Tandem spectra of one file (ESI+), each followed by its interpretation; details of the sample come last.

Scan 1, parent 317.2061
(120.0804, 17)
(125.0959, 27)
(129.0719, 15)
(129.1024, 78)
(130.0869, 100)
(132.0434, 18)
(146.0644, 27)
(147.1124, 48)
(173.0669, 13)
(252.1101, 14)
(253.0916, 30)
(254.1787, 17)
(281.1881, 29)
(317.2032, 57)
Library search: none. Tentative formulas, best first: C15H29N2O5+, score 0.17. Retention time: 149 s.

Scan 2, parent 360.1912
(110.0713, 12) C5H8N3+
(114.0743, 9)
(116.0700, 28) C5H10NO2+
(120.0799, 67) C8H10N+
(201.1211, 34) C9H17N2O3+
(213.1216, 98) C10H17N2O3+
(214.1287, 12)
(217.1308, 17)
(224.1172, 16) C14H14N3+
(242.1271, 100) C14H16N3O+
(243.1268, 8)
(251.1328, 11)
(257.1252, 9) C15H17N2O2+
(288.1348, 21) C15H18N3O3+ (C4H8O lost)
Ion formula probably C19H26N3O4+. This scan alone may not settle the call. (p = 0.70). Retention time: 170 s.
Possible structures for C19H25N3O4 [M+H]+ (probability): Phe-Pro-Pro, NC(Cc1ccccc1)C(=O)N1CCCC1C(=O)N1CCCC1C(=O)O, p=25% | not listed, p=75%

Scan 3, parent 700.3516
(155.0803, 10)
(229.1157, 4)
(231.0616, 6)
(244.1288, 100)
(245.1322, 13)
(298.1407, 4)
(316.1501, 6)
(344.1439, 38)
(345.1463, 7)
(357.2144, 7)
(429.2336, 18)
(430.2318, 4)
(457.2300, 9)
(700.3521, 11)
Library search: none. Formula: undetermined. Retention time: 176 s.

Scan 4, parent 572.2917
(116.0706, 22) C5H10NO2+
(154.1597, 15) C10H20N+
(201.1221, 16) C9H17N2O3+
(229.1180, 26) C10H17N2O4+
(229.1549, 17) C11H21N2O3+
(231.0615, 44) C8H11N2O6+
(298.1385, 11) C13H20N3O5+
(316.1487, 20)
(344.1436, 100)
(345.1461, 19)
(412.2110, 10)
(429.2330, 48)
(430.2392, 14)
(457.2228, 14) C20H33N4O8+
Ion formula probably C25H42N5O10+. (p = 0.54). Retention time: 179 s.
Possible structures for C25H41N5O10 [M+H]+ (probability): CCC(C)C(N)C(=O)NC(CC(=O)O)C(=O)NC(CC(=O)O)C(=O)NC(CC(C)C)C(=O)N1CCCC1C(=O)O (in silico), p=11% | not listed, p=89%

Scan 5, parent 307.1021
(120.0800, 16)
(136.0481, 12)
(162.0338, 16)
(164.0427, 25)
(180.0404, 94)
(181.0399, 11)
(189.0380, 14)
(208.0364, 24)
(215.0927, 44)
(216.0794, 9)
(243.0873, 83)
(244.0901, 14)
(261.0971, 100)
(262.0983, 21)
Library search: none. Formula: undetermined. Precursor loses CH2O2 to 261.0971, CH2O2 + H2O to 243.0873. Retention time: 188 s.

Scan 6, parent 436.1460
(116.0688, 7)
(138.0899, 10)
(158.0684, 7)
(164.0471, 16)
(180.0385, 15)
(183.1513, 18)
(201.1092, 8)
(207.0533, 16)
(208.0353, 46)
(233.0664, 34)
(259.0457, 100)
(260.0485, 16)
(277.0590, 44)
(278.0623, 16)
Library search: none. Formula: undetermined. Precursor loses C8H13NO5 to 233.0664. Low-mass fragments fit 116.0688 C5H10NO2+. Retention time: 191 s.

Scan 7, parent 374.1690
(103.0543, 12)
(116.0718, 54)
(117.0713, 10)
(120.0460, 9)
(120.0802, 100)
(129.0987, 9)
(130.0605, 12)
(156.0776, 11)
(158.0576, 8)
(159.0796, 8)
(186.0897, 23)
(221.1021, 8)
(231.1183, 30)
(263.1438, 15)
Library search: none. Tentative formulas, best first: C19H24N3O5+, score 0.40. Low-mass fragments fit 116.0718 C5H10NO2+. Retention time: 193 s.

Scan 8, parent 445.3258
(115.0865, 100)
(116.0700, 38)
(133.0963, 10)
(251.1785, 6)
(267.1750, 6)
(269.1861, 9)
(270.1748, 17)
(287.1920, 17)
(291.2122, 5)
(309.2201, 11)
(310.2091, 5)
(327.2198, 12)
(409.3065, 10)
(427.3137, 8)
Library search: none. Formula: undetermined. Precursor loses 2 H2O to 409.3065. Low-mass fragments fit 116.0700 C5H10NO2+, 115.0865 C5H11N2O+. Retention time: 216 s.

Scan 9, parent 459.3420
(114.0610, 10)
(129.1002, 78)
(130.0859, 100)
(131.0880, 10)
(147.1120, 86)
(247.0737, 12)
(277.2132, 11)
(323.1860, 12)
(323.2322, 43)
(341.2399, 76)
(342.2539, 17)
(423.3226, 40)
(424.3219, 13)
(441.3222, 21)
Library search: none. Tentative formulas, best first: C24H47N2O6+, score 0.16. Precursor loses 2 H2O to 423.3226. Retention time: 216 s.

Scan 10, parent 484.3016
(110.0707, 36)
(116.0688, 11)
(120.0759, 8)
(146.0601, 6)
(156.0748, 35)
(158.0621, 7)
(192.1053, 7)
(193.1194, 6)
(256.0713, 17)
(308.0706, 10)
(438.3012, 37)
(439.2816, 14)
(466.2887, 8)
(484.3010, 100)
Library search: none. Formula: undetermined. Precursor loses H2O to 466.2887, CH3NO to 439.2816. Low-mass fragments fit 116.0688 C5H10NO2+. Retention time: 216 s.

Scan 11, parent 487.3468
(112.0868, 10) C5H10N3+
(115.0858, 11) C5H11N2O+
(116.0702, 21) C5H10NO2+
(158.0931, 48)
(175.1182, 43) C6H15N4O2+
(270.1667, 9)
(329.2170, 19) C15H29N4O4+
(352.2234, 12)
(369.2463, 40) C18H33N4O4+
(451.3180, 16)
(469.3346, 23) C24H45N4O5+ (H2O lost)
(484.3008, 13)
(485.3028, 9)
(487.3477, 100) precursor
C24H47N4O6+; most likely C24H46N4O6 as [M+H]+. No structure assigned. Class: Carboxylic acids and derivatives. (p = 0.89). Retention time: 220 s.

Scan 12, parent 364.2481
(110.0670, 6)
(120.0740, 6)
(137.1077, 6)
(147.1139, 5)
(153.0783, 5)
(274.2149, 9) C18H28NO+ (C3H6O3 lost)
(275.2109, 5)
(292.2311, 22)
(293.2329, 9)
(346.2360, 61) C21H32NO3+ (H2O lost)
(347.2119, 11)
(347.2430, 14)
(348.2497, 6)
(364.2489, 100) precursor
Ion formula probably C21H34NO4+. (p = 0.76). Retention time: 232 s.

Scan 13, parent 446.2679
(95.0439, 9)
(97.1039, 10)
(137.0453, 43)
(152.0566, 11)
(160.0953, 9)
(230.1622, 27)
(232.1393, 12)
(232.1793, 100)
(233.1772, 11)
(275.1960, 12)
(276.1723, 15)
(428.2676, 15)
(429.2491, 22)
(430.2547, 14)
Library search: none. Formula: undetermined. Retention time: 252 s.

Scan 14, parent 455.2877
(120.0812, 13) C8H10N+
(166.0851, 6) C9H12NO2+
(179.1276, 2)
(192.1352, 2)
(262.2133, 6)
(289.2256, 6) C18H29N2O+
(290.2104, 100) C18H28NO2+
(291.2180, 22)
(292.2233, 3)
(307.2350, 2)
(308.2206, 40) C18H30NO3+
(309.2222, 7)
(409.2824, 2)
(455.2889, 48) precursor
C27H39N2O4+; most likely C27H38N2O4 as [M+H]+. No structure assigned. (p = 0.78). Retention time: 263 s.

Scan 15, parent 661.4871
(109.1025, 19) C8H13+
(135.0832, 11)
(149.1126, 13)
(149.1327, 16) C11H17+
(155.1079, 27) C9H15O2+
(173.1165, 100) C9H17O3+
(174.1185, 11)
(189.1117, 20) C9H17O4+
(195.1365, 55) C12H19O2+
(213.1507, 36)
(277.2128, 49) C18H29O2+
(278.2139, 14)
(295.2256, 25) C18H31O3+
(353.2313, 13) C20H33O5+
Ion formula probably C36H69O10+. (p = 0.78). Retention time: 269 s.

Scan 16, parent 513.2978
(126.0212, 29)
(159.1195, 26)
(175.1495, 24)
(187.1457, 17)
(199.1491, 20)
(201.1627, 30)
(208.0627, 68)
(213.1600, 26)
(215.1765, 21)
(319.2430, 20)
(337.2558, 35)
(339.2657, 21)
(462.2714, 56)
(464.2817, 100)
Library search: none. Tentative formulas, best first: C26H45N2O6S+, score 0.13. Retention time: 277 s.

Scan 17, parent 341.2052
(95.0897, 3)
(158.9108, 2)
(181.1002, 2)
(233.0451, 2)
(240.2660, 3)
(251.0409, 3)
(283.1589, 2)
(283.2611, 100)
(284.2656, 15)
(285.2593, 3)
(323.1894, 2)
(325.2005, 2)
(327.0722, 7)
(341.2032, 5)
Ion formula probably C20H30NaO3+. This ion alone may not settle the call. Some main peaks are unassigned, so the spectrum may be mixed. Retention time: 365 s.

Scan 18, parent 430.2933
(102.0559, 11) C4H8NO2+
(120.0836, 12) C5H14NS+
(146.1029, 7)
(149.0275, 25) C5H9O3S+
(166.0528, 63) C5H12NO3S+
(166.0805, 10)
(184.0725, 10)
(292.2572, 8)
(320.2974, 21) C21H38NO+
(341.2159, 8)
(366.2186, 11)
(366.2995, 100) C22H40NO3+ (CH4OS lost)
(367.3005, 33)
(415.3997, 21)
C23H44NO4S+; most likely C23H43NO4S as [M+H]+. No structure assigned. This scan alone may not settle the call. (p = 0.85). Retention time: 388 s.

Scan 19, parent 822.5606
(146.9828, 9) C4H4O4P+
(184.0736, 100)
(185.0741, 11)
(506.3539, 6) C26H53NO6P+
(639.4969, 28)
(640.4919, 17)
(641.5076, 18)
(642.5067, 6)
(763.4763, 19)
(763.4995, 21)
(764.4540, 6)
(764.5034, 20)
(765.5009, 14) C43H74O9P+ (C3H7N lost)
(822.5614, 7) precursor
A weak lead: PC 38:6;O, C46H80NO9P, [M+H]+. This scan alone may not settle the call. (p = 0.59). Retention time: 390 s.

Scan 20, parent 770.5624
(146.9821, 14) C4H4O4P+
(184.0722, 100) C5H15NO4P+
(185.0774, 4)
(571.4653, 3)
(575.4998, 2)
(597.4875, 7) C32H70O7P+
(695.4593, 3)
(721.4783, 8)
(722.4773, 4)
(754.5275, 9) C42H77NO8P+ (CH4 lost)
(755.5395, 6)
(758.5677, 7)
(759.5699, 4)
C43H81NO8P+; most likely C43H80NO8P as [M+H]+. No structure assigned. (p = 0.76). Retention time: 476 s.

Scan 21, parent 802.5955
(146.9809, 31)
(164.9900, 2)
(184.0726, 100) C5H15NO4P+
(185.0777, 7)
(465.2365, 2)
(601.5157, 10) C39H69O4+
(602.5206, 2)
(623.4967, 24)
(624.5006, 3)
(747.4890, 17)
(802.5946, 3) precursor
C44H85NO9P+; most likely C44H84NO9P as [M+H]+. No structure assigned. (p = 0.87). Retention time: 491 s.

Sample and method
Source given for the study: animalia
Mass spectrometer: maXis
Preparation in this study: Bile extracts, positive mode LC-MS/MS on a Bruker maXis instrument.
Material: bile
Method: positive mode LC-MS/MS, maXis
Study: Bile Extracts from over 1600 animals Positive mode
Tags: Bile Acids, Animals, Bile Salts
MassIVE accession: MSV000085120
